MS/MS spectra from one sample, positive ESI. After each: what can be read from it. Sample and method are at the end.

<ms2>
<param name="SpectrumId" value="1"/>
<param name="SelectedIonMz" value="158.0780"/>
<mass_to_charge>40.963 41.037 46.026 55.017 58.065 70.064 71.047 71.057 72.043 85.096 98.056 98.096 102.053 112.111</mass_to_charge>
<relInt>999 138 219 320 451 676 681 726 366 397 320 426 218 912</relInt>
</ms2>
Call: Neutral losses: C2H4O2 to 98.056. Low-mass fragments fit 102.053 C4H8NO2+, 72.043 C3H6NO+, 58.065 C3H8N+. Retention time: 293 s.

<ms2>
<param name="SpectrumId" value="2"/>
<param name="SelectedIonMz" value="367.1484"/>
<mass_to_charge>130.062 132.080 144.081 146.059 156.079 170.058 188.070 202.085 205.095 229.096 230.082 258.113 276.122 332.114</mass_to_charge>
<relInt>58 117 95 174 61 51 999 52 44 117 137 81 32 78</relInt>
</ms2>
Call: [M+H]+ of C17H22N2O7; best candidate, uncertain: Tryptophan 2-C-mannoside, NC(Cc1c(C2OC(CO)C(O)C(O)C2O)[nH]c2ccccc12)C(=O)O. Retention time: 287 s.
Possible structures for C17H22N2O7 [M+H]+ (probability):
  0.51 Tryptophan 2-C-mannoside, NC(Cc1c(C2OC(CO)C(O)C(O)C2O)[nH]c2ccccc12)C(=O)O
  0.17 1-beta-D-Glucopyranosyl-L-tryptophan, NC(Cc1cn(C2OC(CO)C(O)C(O)C2O)c2ccccc12)C(=O)O
  0.32 not listed

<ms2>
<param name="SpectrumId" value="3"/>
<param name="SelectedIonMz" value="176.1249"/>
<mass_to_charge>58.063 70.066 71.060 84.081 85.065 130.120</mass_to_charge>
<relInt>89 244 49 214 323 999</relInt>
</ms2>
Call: Neutral losses: CH2O2 to 130.120. Ranked ion formulas (unconfirmed): C8H18NO3+ (93% of fragment height). If right, neutral C8H17NO3, [M+H]+. Assuming C8H18NO3+: assigned ions: 130.120 C7H16NO+, 85.065 C5H9O+, 70.066 C4H8N+. Retention time: 294 s.

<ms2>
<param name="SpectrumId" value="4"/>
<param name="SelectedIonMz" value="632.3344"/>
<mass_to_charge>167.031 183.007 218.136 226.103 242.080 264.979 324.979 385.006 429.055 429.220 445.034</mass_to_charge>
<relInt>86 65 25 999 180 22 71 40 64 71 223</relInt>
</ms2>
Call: Ranked ion formulas (unconfirmed): C29H50N3O12+ (76% of fragment height). Retention time: 291 s.

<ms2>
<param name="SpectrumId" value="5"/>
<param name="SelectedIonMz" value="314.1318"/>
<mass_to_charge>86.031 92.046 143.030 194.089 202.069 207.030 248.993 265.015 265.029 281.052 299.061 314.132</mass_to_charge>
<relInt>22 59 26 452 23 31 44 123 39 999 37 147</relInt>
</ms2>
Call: Reads as siloxane background ion. Retention time: 287 s.

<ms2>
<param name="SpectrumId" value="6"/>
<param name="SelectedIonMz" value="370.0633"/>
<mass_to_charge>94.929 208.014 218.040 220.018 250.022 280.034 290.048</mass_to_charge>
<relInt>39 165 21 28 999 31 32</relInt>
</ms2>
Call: Neutral losses: C6H10O5 to 208.014. Ranked ion formulas (unconfirmed): C17H12N3O7+ (88% of fragment height). Retention time: 298 s.

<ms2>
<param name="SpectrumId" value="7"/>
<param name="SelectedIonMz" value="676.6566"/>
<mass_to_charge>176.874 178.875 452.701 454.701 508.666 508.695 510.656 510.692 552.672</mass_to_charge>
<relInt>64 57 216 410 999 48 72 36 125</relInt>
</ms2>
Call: Reads as inorganic or metal-containing ion. A better scan would help confirm this. Retention time: 296 s.

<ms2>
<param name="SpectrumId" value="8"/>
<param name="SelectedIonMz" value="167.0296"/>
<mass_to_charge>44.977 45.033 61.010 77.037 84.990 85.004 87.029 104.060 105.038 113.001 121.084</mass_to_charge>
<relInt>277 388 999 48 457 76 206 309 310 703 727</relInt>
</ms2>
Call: Low-mass fragments fit 45.033 C2H5O+. Retention time: 290 s.

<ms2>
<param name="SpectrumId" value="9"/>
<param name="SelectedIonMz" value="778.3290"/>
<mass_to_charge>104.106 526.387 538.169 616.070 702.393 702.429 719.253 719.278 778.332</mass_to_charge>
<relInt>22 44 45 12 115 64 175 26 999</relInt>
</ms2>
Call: Neutral losses: C3H9N to 719.253. Low-mass fragments fit 104.106 C5H14NO+. Retention time: 286 s.

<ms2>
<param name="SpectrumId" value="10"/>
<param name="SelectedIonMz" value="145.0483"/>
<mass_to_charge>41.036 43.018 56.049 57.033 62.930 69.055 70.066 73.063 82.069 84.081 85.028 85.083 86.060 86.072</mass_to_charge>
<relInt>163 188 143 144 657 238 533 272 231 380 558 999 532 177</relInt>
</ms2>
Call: Neutral losses: C2H4O2 to 85.028. Low-mass fragments fit 57.033 C3H5O+, 43.018 C2H3O+. Retention time: 290 s.

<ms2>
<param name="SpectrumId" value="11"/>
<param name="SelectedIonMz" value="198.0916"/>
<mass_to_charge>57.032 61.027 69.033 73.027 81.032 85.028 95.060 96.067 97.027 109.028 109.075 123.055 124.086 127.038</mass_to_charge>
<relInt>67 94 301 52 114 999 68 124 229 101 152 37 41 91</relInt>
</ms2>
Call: Low-mass fragments fit 61.027 C2H5O2+, 57.032 C3H5O+. Retention time: 292 s.

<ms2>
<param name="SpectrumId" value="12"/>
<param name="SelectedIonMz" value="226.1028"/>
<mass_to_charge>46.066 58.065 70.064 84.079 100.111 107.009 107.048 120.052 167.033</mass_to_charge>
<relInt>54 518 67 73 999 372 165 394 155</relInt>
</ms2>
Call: Low-mass fragments fit 100.111 C6H14N+, 84.079 C5H10N+, 58.065 C3H8N+. Retention time: 290 s.

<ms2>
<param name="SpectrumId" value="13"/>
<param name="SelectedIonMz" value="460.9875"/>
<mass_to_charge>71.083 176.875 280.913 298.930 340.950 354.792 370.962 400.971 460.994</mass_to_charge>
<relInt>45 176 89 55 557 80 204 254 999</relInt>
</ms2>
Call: Reads as inorganic or metal-containing ion. Retention time: 296 s.

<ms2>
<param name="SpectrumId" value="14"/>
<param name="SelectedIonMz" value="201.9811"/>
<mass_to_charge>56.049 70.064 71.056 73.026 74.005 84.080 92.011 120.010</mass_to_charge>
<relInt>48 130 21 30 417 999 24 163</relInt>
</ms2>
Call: No confident match or formula. Retention time: 294 s.

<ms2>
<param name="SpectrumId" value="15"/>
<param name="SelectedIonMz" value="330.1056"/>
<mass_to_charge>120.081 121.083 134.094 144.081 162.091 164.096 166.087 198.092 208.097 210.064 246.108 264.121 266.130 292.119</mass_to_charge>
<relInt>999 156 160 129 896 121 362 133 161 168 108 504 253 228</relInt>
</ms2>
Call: Ranked ion formulas (unconfirmed): C14H21NO6P+ (91% of fragment height). Retention time: 285 s.

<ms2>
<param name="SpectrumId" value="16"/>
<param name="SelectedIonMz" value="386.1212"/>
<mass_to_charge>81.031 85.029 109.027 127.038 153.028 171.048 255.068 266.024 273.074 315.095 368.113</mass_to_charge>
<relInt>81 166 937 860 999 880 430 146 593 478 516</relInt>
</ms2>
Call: Neutral losses: H2O to 368.113. Low-mass fragments fit 85.029 C4H5O2+. Ranked ion formulas (unconfirmed): C12H24N3O9S+ (100% of fragment height). Retention time: 289 s.

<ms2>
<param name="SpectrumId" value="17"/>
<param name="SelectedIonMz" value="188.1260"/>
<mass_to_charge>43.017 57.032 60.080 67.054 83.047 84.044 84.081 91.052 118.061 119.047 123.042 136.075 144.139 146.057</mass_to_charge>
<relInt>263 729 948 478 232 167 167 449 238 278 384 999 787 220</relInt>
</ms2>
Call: Tentative composition C9H18NO3+. Retention time: 288 s.

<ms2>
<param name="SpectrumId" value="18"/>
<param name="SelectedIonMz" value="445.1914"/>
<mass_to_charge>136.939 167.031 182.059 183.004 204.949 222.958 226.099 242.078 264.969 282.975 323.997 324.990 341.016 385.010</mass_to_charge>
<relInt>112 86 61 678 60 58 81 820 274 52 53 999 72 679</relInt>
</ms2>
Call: Reads as metal adduct ion. Retention time: 291 s.

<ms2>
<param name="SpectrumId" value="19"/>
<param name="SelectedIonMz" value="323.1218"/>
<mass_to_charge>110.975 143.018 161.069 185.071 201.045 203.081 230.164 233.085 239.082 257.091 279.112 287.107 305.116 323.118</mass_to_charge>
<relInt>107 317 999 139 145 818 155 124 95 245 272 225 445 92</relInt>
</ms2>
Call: Neutral losses: C6H10O5 to 161.069. Peaks explained: 257.091 C14H13N2O3+, 203.081 C11H11N2O2+, 161.069 C9H9N2O+. Tentative composition C15H19N2O6+. Retention time: 288 s.

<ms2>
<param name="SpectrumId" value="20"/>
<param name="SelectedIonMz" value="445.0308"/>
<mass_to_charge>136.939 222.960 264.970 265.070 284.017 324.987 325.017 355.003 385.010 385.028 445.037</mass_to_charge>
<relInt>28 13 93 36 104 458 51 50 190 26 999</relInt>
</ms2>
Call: Neutral losses: C2H4O2 to 385.010, C6H12O6 to 264.970. Retention time: 286 s.

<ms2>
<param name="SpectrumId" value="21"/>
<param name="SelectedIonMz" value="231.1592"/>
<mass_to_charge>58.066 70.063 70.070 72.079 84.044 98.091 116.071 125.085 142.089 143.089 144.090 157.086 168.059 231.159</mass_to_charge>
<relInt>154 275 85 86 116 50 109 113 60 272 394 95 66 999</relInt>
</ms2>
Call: [M]+ of C11H21N2O3; best candidate, uncertain: Tmap, CC(C(=O)N1CCCC1C(=O)[O-])[N+](C)(C)C. Likely class: Carboxylic acids and derivatives. What was isolated is the M+2 isotope of that ion. Retention time: 287 s.

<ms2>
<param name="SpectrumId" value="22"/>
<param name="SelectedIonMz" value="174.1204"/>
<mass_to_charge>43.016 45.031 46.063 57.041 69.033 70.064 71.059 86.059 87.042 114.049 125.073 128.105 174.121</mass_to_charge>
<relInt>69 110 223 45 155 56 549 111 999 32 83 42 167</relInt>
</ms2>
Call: Low-mass fragments fit 87.042 C4H7O2+, 71.059 C3H7N2+, 46.063 C2H8N+. Retention time: 297 s.

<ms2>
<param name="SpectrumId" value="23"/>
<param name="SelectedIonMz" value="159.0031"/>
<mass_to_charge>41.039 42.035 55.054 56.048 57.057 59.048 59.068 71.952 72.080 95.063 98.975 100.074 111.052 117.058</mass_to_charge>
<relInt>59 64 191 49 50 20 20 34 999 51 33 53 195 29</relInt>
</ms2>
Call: No confident match or formula. Retention time: 285 s.

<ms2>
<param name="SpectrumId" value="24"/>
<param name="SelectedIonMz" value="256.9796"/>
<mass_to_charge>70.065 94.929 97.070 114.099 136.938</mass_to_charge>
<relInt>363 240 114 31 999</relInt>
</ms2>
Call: Neutral losses: C6H10O5 to 94.929. Retention time: 296 s.

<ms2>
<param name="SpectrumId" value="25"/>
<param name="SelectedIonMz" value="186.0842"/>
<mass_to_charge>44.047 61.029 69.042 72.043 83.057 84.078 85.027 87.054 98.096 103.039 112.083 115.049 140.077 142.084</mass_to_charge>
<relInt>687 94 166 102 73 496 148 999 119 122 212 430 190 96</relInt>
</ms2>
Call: Low-mass fragments fit 87.054 C3H7N2O+, 72.043 C3H6NO+, 44.047 C2H6N+. Retention time: 294 s.

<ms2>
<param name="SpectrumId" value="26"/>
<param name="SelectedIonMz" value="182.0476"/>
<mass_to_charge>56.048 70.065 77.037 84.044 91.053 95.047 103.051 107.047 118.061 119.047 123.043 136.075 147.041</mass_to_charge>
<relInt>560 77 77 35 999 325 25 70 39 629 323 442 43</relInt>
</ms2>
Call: Tentative composition C5H12NO4S+. Much of the strong signal is not assigned to this ion. Retention time: 288 s.

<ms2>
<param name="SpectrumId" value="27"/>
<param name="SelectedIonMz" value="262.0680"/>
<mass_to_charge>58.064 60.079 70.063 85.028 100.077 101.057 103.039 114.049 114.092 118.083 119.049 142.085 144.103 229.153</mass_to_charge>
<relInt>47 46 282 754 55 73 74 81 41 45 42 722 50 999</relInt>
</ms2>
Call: C8H17KNO6+; most likely C8H17NO6 as [M+K]+. No structure assigned. Another ion of the same compound would help confirm this. Retention time: 285 s.

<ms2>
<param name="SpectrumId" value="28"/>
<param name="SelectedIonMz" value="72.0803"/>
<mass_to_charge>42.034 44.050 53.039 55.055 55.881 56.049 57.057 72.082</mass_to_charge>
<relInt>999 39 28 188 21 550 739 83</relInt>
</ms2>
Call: Neutral losses: NH3 to 55.055. Fragments: 56.049 C3H6N+, 55.055 C4H7+, 42.034 C2H4N+. C4H10N+; most likely C4H9N as [M+H]+. No structure assigned. Retention time: 285 s.

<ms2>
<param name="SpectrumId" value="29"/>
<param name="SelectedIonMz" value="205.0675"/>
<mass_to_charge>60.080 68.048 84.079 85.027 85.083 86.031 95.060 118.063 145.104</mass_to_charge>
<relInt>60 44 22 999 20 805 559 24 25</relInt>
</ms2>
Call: Likely Mannitol, OCC(O)C(O)C(O)C(O)CO or a close isomer (C6H14O6, [M+Na]+). Much of the strong signal is not assigned to this ion. Retention time: 287 s.

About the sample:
Study design: Metabolites in vinegar were profiled by UPLC-QTOF-MS.
Preparation in this study: UPLC-QTOF-MS of vinegar, positive mode.
Sample metadata: run type: pooled QC; method: positive mode UPLC-QTOF
Study: Analysis of metabolites in vinegar using UPLC-Qtof-MS
Repository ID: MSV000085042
